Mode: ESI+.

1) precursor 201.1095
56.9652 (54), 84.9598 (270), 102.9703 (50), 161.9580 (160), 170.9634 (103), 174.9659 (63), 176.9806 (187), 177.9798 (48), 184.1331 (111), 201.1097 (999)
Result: No annotation. Observed at 1.1 min.

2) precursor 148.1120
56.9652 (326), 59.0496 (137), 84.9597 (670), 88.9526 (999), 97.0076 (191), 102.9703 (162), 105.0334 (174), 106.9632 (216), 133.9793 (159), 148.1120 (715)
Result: Ion formula probably C10H14N+. Some main peaks are unassigned, so the spectrum may be mixed. Observed at 1.3 min.

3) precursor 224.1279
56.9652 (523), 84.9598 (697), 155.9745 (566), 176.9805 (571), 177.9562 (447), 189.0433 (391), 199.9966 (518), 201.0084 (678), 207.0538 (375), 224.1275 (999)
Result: The ion is C12H18NO3+. This scan alone may not settle the call. Some main peaks are unassigned, so the spectrum may be mixed. Observed at 1.7 min.

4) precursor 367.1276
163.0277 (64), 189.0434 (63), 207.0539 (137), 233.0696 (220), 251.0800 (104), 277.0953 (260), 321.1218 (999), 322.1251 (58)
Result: Precursor loses CH2O2 to 321.1218. Candidate ion formulas, none certain: C12H23N4O7S+, score 0.21; C16H25NaO6P+, score 0.10. Observed at 1.4 min.

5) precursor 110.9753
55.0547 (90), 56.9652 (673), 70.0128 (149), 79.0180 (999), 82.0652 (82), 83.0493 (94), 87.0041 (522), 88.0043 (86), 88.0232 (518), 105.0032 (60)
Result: Not annotated. Observed at 1.7 min.

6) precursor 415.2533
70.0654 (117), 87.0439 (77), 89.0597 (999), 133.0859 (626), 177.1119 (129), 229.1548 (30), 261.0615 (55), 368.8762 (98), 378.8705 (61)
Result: Fragments with one fitting formula: 89.0597 C4H9O2+, 87.0439 C4H7O2+, 70.0654 C4H8N+. Observed at 1.7 min.

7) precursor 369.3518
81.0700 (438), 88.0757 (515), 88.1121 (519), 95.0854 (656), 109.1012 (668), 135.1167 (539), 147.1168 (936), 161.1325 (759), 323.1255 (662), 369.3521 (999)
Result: Tentatively 5-beta-cholestan-3-beta,6-beta-diol, CC(C)CCCC(C)C1CCC2C3CC(O)C4CC(O)CCC4(C)C3CCC12C or a related isomer (C27H48O2, [M+H-2H2O]+). Class: Steroids and steroid derivatives. Observed at 1.3 min.
Fragment ions: 81.0700 C6H9+; 95.0854 C7H11+; 109.1012 C8H13+; 135.1167 C10H15+; 147.1168 C11H15+; 161.1325 C12H17+; 369.3521 precursor

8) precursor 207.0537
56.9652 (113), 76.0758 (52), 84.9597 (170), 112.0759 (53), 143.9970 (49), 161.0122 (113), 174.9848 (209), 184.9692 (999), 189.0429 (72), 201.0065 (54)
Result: Likely calcium adduct ion: CaC6H15O5+. Observed at 1.6 min.

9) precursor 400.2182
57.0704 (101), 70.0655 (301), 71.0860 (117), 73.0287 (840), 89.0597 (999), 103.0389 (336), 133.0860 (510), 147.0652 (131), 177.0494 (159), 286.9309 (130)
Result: Ion formula probably C16H34NO10+. Class: Carboxylic acids and derivatives. This scan alone may not settle the call. Observed at 1.7 min.
Fragment ions: 57.0704 C4H9+; 71.0860 C5H11+; 73.0287 C3H5O2+; 89.0597 C4H9O2+; 103.0389 C4H7O3+; 147.0652 C6H11O4+

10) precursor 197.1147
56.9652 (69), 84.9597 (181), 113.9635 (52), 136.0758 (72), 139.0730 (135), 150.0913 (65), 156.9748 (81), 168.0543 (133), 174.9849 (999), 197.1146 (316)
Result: Fragments with one fitting formula: 150.0913 C9H12NO+, 136.0758 C8H10NO+. Observed at 1.6 min.

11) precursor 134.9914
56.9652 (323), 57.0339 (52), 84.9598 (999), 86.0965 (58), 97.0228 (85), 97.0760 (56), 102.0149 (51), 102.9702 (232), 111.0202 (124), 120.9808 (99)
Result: Likely inorganic or metal-containing ion. This scan alone may not settle the call. Observed at 1.1 min.

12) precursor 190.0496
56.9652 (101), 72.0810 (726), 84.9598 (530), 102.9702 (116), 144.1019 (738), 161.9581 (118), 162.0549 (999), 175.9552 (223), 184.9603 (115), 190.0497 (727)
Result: The ion is C10H8NO3+. This scan alone may not settle the call. Some main peaks are unassigned, so the spectrum may be mixed. Observed at 1.2 min.

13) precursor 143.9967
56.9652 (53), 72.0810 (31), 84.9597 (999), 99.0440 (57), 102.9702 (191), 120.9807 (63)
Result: Likely inorganic or metal-containing ion. This scan alone may not settle the call. Observed at 1.3 min.

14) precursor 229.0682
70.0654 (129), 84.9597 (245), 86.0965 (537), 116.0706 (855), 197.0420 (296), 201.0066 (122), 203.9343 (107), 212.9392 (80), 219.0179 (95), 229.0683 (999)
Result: Precursor loses CH4O to 197.0420. Fragments with one fitting formula: 70.0654 C4H8N+. Observed at 1.3 min.

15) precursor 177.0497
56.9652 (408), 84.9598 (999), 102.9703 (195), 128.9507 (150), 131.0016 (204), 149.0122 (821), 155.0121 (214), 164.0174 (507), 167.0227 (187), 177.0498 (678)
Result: Unassigned. Observed at 1.6 min.

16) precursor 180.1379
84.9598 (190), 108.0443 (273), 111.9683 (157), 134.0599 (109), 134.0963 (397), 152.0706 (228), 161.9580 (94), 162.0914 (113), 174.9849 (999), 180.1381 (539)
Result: Ion formula probably C11H18NO+. This scan alone may not settle the call. Some main peaks are unassigned, so the spectrum may be mixed. Observed at 1.2 min.

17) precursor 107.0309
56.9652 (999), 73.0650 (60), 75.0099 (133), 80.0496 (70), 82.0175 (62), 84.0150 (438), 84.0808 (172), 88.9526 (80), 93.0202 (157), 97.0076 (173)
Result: Not annotated. Observed at 1.3 min.

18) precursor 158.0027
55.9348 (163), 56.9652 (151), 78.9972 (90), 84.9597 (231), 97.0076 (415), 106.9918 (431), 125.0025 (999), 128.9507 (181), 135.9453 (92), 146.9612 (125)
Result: Unassigned. Observed at 1.6 min.

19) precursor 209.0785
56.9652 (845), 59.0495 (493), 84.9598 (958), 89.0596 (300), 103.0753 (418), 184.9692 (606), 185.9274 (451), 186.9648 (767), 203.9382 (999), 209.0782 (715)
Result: Fragments with one fitting formula: 103.0753 C5H11O2+, 89.0596 C4H9O2+, 59.0495 C3H7O+. Observed at 1.2 min.

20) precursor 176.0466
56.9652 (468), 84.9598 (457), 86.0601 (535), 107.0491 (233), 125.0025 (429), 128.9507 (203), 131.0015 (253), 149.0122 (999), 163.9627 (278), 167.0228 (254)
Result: Fragments with one fitting formula: 107.0491 C7H7O+, 86.0601 C4H8NO+. Observed at 1.4 min.

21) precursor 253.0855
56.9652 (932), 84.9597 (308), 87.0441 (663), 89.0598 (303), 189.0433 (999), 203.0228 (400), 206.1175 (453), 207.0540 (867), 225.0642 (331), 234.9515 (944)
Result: Likely calcium adduct ion: CaC10H17N2O3+. Observed at 1.7 min.

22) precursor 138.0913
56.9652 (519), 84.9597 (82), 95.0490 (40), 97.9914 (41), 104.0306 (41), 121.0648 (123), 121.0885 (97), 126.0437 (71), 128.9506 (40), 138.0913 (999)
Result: Likely formula C8H11NO ([M+H]+, ion C8H12NO+). Observed at 1.3 min.

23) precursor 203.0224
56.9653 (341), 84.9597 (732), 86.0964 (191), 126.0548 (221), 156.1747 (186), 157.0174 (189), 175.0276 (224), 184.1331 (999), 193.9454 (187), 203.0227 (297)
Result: Precursor loses CO to 175.0276, CH2O2 to 157.0174, C6H10O4 to 56.9653. Fragments with one fitting formula: 126.0548 C6H8NO2+. Observed at 1.2 min.

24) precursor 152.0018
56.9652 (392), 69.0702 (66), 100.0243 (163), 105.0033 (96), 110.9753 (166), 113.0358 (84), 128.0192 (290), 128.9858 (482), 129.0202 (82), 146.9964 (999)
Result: Likely metal adduct ion. Observed at 1.7 min.

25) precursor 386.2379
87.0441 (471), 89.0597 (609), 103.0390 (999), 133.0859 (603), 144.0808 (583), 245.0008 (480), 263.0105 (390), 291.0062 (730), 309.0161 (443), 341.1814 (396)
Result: Ion formula probably C16H36NO9+. Observed at 1.6 min.
Fragment ions: 87.0441 C4H7O2+; 89.0597 C4H9O2+; 103.0390 C4H7O3+; 341.1814 C14H29O9+

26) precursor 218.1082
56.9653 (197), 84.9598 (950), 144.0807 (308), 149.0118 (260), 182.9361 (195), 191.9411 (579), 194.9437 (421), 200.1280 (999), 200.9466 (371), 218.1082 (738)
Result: No confident match or formula. Observed at 1.2 min.

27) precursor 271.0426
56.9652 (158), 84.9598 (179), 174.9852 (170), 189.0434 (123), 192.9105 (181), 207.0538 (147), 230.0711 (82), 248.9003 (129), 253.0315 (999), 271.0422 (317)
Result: Likely formula C9H12O8 ([M+Na]+, ion C9H12NaO8+). Observed at 1.6 min.
Fragment ions: 174.9852 C3H4NaO7+; 253.0315 C9H10NaO7+; 271.0422 precursor

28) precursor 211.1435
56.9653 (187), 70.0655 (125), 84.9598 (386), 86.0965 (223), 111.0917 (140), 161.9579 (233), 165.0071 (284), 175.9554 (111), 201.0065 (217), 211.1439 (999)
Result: The ion is C11H19N2O2+. Observed at 1.1 min.

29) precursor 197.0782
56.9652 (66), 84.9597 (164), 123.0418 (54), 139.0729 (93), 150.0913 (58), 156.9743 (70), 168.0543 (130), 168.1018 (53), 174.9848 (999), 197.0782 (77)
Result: Ion formula probably C8H14NaO4+. The call may need more than this one scan. Some main peaks are unassigned, so the spectrum may be mixed. Observed at 1.5 min.

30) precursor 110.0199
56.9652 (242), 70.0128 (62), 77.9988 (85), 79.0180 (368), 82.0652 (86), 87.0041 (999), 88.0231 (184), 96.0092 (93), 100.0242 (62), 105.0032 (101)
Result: Unknown. Observed at 1.4 min.

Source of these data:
Organism: Homo sapiens
Acquired on: Q Exactive
Study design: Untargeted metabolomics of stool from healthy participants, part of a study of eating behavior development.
Method: C18 RP-UHPLC, Q Exactive, positive mode
Extract: ethanol-water (9:1)
Material: stool
Clinical group: healthy
Data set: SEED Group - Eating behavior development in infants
